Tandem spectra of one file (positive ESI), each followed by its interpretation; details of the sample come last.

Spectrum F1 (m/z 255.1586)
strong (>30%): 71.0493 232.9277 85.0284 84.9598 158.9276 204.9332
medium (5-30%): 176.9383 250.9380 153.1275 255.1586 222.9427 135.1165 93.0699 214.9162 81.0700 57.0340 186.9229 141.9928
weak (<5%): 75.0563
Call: Composition C14H23O4+; not identified further. This scan alone may not settle the call. Much of the strong signal is not assigned to this ion. RT = 221 s

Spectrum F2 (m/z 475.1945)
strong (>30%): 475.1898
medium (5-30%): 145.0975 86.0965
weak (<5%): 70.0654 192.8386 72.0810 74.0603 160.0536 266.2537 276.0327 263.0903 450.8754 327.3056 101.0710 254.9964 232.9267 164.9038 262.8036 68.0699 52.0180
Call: Low-mass fragments fit 145.0975 C6H13N2O2+, 101.0710 C4H9N2O+, 86.0965 C5H12N+, 74.0603 C3H8NO+, 72.0810 C4H10N+, 70.0654 C4H8N+, 52.0180 C3H2N+. No confident formula. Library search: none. RT = 221 s

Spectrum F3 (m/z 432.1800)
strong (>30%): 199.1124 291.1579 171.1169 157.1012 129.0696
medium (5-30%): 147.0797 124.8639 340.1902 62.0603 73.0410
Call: Low-mass fragments fit 171.1169 C13H15+, 157.1012 C12H13+, 129.0696 C10H9+, 62.0603 C2H8NO+. No confident formula. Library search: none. RT = 222 s

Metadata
Source: Mus musculus
Instrument: Q Exactive
Preparation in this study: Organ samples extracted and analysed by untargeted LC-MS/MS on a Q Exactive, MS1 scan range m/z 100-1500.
Sex: female
Dataset: ABX 3D Mouse Plates 22-28
Keywords: 3DMouse
